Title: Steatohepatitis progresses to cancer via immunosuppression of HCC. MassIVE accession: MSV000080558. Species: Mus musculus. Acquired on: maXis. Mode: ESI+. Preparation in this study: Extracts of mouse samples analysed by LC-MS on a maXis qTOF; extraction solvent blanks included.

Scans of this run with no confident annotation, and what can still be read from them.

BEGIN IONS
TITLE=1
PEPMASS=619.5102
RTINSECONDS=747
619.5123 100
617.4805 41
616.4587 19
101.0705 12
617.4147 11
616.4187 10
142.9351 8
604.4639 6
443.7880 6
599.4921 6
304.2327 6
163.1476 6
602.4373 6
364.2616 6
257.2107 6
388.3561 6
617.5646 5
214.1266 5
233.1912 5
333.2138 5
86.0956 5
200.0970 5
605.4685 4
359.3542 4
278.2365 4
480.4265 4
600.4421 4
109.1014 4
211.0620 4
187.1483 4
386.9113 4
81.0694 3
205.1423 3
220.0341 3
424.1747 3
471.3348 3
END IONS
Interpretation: Small ions: 109.1014 C8H13+, 101.0705 C4H9N2O+, 86.0956 C5H12N+. No formula scored well. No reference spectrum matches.

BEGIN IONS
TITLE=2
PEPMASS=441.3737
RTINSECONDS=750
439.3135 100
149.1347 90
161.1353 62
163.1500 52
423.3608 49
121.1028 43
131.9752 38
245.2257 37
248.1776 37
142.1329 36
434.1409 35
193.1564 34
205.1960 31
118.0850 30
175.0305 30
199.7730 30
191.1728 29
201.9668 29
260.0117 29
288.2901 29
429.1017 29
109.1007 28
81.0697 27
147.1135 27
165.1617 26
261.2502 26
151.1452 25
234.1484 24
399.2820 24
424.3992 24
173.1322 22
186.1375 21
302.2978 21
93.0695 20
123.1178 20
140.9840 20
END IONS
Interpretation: Small ions: 142.1329 C7H16N3+, 123.1178 C9H15+, 81.0697 C6H9+. No formula scored well. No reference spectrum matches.

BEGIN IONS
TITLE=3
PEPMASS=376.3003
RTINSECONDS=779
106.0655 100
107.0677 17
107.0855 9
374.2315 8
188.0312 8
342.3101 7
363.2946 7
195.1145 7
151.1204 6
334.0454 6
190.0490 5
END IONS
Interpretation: Main product ions: 107.0855 C8H11+, 106.0655 C7H8N+. Tentative composition C27H38N+.
Possible structures for C27H37N [M+H]+ (probability): c1ccc(N2CCC34CCCCC23C2CC3C(CC2CC4)C32CCCC2)cc1, p=0.12 | something else, p=0.88
